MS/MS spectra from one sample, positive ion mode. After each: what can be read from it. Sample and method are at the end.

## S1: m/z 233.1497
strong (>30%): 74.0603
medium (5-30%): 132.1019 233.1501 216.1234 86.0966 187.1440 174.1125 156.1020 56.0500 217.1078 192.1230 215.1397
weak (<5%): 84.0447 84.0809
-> Likely formula C10H20N2O4 ([M+H]+, ion C10H21N2O4+). Retention 42 s.
Annotated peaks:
233.1501 precursor
216.1234 C10H18NO4+
215.1397 C10H19N2O3+
192.1230 C8H18NO4+
187.1440 C9H19N2O2+
174.1125 C8H16NO3+
156.1020 C8H14NO2+
132.1019 C6H14NO2+
86.0966 C5H12N+
84.0447 C4H6NO+
74.0603 C3H8NO+
56.0500 C3H6N+
Chance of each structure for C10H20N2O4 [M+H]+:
Threonylleucine, CC(C)CC(NC(=O)C(N)C(C)O)C(=O)O, p=0.30
Thr-Ile, CCC(C)C(NC(=O)C(N)C(C)O)C(=O)O, p=0.10
not listed, p=0.60

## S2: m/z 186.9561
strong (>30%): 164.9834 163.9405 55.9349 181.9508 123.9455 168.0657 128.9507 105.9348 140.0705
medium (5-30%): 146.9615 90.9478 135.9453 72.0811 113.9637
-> Likely inorganic or metal-containing ion. Retention 44 s.

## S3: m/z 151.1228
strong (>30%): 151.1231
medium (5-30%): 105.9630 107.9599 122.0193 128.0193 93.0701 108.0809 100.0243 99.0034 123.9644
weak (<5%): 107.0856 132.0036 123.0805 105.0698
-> Likely formula C9H14N2 ([M+H]+, ion C9H15N2+). Retention 45 s.

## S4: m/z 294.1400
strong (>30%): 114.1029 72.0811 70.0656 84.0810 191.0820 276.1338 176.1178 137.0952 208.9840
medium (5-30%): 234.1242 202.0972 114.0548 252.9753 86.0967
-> Likely formula C12H21N3O4 ([M+Na]+, ion C12H21N3NaO4+). Another ion of the same compound would help confirm this. Retention 45 s.
Annotated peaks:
276.1338 C12H19N3NaO3+
234.1242 C12H16N3O2+
202.0972 C11H12N3O+
191.0820 C10H11N2O2+
176.1178 C10H14N3+
137.0952 C9H13O+
114.1029 C5H12N3+
114.0548 C5H8NO2+
86.0967 C5H12N+
84.0810 C5H10N+
72.0811 C4H10N+
70.0656 C4H8N+

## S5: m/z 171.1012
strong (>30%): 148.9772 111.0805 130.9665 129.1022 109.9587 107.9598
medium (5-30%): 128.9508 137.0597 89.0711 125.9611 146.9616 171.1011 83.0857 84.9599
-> Neutral losses: C2H4O2 to 111.0805. By mass alone: 83.0857 C6H11+. No confident formula. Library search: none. Retention 45 s.

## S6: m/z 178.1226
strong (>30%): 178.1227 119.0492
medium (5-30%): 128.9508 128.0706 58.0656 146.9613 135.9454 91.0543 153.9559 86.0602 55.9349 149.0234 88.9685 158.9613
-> [M]+ of C11H16NO; a weak lead is trimethyl(phenacyl)azanium, C[N+](C)(C)CC(=O)c1ccccc1 or something close to it. Retention 46 s.

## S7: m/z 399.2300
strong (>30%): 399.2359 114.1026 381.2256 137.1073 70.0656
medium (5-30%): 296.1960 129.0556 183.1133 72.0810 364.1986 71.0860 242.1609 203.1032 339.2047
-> By mass alone: 137.1073 C8H13N2+, 72.0810 C4H10N+, 71.0860 C5H11+, 70.0656 C4H8N+. Possible markers: 70.0656 (proline immonium). No confident formula. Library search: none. Retention 47 s.

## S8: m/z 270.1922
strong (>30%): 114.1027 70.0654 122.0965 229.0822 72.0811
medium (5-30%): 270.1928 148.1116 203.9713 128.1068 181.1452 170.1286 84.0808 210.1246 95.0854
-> Best ion formula, uncertain: C12H24N5O2+. Retention 47 s.
Annotated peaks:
270.1928 precursor
210.1246 C10H16N3O2+
181.1452 C9H17N4+
170.1286 C8H16N3O+
148.1116 C10H14N+
128.1068 C7H14NO+
122.0965 C8H12N+
114.1027 C5H12N3+
95.0854 C7H11+
84.0808 C5H10N+
72.0811 C4H10N+
70.0654 C4H8N+

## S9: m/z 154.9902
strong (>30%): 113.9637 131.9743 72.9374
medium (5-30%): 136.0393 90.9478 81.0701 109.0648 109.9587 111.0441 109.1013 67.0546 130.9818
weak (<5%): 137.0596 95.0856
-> Reads as iron adduct ion (FeC4H7N2O+). Retention 48 s.

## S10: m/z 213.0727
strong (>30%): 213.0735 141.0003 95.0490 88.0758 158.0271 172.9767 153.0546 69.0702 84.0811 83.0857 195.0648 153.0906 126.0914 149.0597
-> By mass alone: 83.0857 C6H11+, 69.0702 C5H9+. No confident formula. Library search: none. Retention 49 s.

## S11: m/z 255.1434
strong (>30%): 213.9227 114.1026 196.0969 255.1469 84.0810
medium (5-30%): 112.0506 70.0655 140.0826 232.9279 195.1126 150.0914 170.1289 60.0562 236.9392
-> By mass alone: 84.0810 C5H10N+, 70.0655 C4H8N+. Possible markers: 84.0810 (lysine or pipecolate immonium), 70.0655 (proline immonium). No confident formula. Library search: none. Retention 49 s.

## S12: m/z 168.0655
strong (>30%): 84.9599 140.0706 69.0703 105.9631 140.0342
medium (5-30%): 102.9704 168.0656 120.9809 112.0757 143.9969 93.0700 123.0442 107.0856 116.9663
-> Best ion formula, uncertain: C8H10NO3+. Retention 49 s.

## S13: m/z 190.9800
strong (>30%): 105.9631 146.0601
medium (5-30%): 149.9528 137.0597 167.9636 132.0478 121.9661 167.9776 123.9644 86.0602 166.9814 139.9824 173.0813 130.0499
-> Likely inorganic or metal-containing ion. A better scan would help confirm this. Retention 49 s.

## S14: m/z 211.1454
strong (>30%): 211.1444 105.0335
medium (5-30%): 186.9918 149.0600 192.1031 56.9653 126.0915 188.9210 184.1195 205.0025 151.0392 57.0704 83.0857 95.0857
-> By mass alone: 95.0857 C7H11+, 83.0857 C6H11+, 57.0704 C4H9+. No confident formula. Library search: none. Retention 50 s.

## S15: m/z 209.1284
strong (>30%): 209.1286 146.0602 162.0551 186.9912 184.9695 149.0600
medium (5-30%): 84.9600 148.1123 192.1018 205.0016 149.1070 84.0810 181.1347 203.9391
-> Best ion formula, uncertain: C11H17N2O2+. Retention 51 s.

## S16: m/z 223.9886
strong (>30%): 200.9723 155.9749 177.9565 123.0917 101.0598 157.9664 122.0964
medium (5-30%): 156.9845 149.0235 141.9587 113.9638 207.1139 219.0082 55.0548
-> Likely inorganic or metal-containing ion. A better scan would help confirm this. Retention 51 s.

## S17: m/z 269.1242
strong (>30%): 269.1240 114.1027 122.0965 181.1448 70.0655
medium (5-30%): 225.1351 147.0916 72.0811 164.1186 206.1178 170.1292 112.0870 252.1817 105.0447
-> Neutral losses: CO2 to 225.1351. By mass alone: 122.0965 C8H12N+, 72.0811 C4H10N+, 70.0655 C4H8N+. Possible markers: 70.0655 (proline immonium). Candidate ion formulas, none certain: C11H17N4O4+, score 0.35. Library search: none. Retention 51 s.

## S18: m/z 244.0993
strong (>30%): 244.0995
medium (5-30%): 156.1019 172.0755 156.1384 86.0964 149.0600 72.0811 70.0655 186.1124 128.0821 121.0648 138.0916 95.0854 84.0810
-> Candidate ion formulas, none certain: C11H18NO3S+, score 0.60. If right, neutral C11H17NO3S, [M+H]+. Under C11H18NO3S+: fragments: 186.1124 C9H16NO3+, 172.0755 C11H10NO+, 156.1384 C9H18NO+, 156.1019 C8H14NO2+, 149.0600 C9H9O2+, 138.0916 C8H12NO+, 121.0648 C8H9O+, 95.0854 C7H11+, 86.0964 C5H12N+, 84.0810 C5H10N+, 72.0811 C4H10N+, 70.0655 C4H8N+. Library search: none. Retention 51 s.

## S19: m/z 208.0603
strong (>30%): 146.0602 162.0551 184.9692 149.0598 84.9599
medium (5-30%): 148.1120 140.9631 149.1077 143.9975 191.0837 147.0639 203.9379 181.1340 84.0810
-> Likely formula C10H9NO4 ([M+H]+, ion C10H10NO4+). Retention 52 s.

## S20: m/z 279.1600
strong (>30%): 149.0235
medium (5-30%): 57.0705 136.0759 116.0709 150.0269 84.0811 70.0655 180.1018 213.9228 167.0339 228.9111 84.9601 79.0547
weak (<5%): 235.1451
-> Likely formula C16H22O4 ([M+H]+, ion C16H23O4+). Retention 52 s.
Annotated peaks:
167.0339 C8H7O4+
149.0235 C8H5O3+
79.0547 C6H7+
57.0705 C4H9+
Chance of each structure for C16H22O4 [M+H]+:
Octyl hydrogen phthalate, CCCCCCCCOC(=O)c1ccccc1C(=O)O, p=0.10
Diisobutyl phthalate, CC(C)COC(=O)c1ccccc1C(=O)OCC(C)C, p=0.07
Dibutyl phthalate, CCCCOC(=O)c1ccccc1C(=O)OCCCC, p=0.04
2-Methyl butyl propyl phthalate, CCCOC(=O)c1ccccc1C(=O)OCC(C)CC, p=0.03
not listed, p=0.76

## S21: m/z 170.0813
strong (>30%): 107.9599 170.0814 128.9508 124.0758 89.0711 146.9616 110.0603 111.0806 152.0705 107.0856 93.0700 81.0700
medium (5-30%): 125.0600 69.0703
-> Ion formula C8H12NO3+; adduct and structure open. Retention 53 s.
Annotated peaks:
170.0814 precursor
152.0705 C8H10NO2+
125.0600 C7H9O2+
124.0758 C7H10NO+
111.0806 C7H11O+
110.0603 C6H8NO+
93.0700 C7H9+
81.0700 C6H9+
69.0703 C5H9+

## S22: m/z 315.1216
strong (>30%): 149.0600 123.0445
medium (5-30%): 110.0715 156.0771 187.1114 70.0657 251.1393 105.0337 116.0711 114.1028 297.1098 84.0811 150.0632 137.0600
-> Likely formula C18H18O5 ([M+H]+, ion C18H19O5+). Retention 53 s.
Annotated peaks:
187.1114 C13H15O+
149.0600 C9H9O2+
137.0600 C8H9O2+
123.0445 C7H7O2+
105.0337 C7H5O+

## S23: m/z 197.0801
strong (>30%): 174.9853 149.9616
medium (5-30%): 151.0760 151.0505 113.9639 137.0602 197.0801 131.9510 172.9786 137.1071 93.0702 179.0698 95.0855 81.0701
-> Ion formula C10H13O4+; adduct and structure open. Retention 53 s.

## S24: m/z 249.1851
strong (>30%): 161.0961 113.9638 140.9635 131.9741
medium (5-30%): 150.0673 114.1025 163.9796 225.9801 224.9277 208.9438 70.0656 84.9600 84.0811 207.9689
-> By mass alone: 84.0811 C5H10N+, 70.0656 C4H8N+. Possible markers: 84.0811 (lysine or pipecolate immonium), 70.0656 (proline immonium). No confident formula. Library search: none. Retention 53 s.

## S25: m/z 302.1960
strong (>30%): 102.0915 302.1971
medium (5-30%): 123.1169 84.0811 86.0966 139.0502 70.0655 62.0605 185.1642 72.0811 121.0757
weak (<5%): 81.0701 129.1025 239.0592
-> Likely formula C15H27NO5 ([M+H]+, ion C15H28NO5+). Retention 54 s.
Annotated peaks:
302.1971 precursor
123.1169 C9H15+
102.0915 C5H12NO+
86.0966 C5H12N+
84.0811 C5H10N+
81.0701 C6H9+
72.0811 C4H10N+
70.0655 C4H8N+
62.0605 C2H8NO+
Chance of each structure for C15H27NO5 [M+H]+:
CC1(C)CC(O)CC(C)(C)N1CCOC(=O)CCC(=O)O, p=0.23
CC1(C)CC(OC(=O)CCC(=O)O)CC(C)(C)N1CCO, p=0.17
not listed, p=0.60

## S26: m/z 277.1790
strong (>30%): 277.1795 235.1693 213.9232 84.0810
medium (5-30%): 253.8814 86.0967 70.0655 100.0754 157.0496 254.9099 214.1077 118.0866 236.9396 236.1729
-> Neutral losses: C2H2O to 235.1693. By mass alone: 86.0967 C5H12N+, 84.0810 C5H10N+, 70.0655 C4H8N+. Possible markers: 86.0967 (leucine or isoleucine immonium), 84.0810 (lysine or pipecolate immonium), 70.0655 (proline immonium). No confident formula. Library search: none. Retention 54 s.

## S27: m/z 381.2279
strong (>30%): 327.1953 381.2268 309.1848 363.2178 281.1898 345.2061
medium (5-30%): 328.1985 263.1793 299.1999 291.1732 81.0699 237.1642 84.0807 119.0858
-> Neutral losses: H2O to 363.2178, 2 H2O to 345.2061, 3 H2O to 327.1953. By mass alone: 119.0858 C9H11+, 84.0807 C5H10N+, 81.0699 C6H9+. Candidate ion formulas, none certain: C22H29N4O2+, score 0.29. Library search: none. Retention 54 s.

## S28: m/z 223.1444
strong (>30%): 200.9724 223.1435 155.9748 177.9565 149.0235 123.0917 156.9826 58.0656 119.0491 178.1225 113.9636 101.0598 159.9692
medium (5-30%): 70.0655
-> Best ion formula, uncertain: C12H19N2O2+. Much of the strong signal is not assigned to this ion. Retention 55 s.

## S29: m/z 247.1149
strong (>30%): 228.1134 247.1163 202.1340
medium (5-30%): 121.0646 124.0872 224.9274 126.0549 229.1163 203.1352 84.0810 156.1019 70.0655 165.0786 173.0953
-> By mass alone: 84.0810 C5H10N+, 70.0655 C4H8N+. No confident formula. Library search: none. Retention 56 s.

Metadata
Sample origin: Rattus norvegicus
MS platform: Q Exactive
Study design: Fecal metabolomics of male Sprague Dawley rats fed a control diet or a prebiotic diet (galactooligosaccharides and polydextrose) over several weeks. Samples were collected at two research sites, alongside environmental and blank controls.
Material: feces
Data set: ONR RatStudy
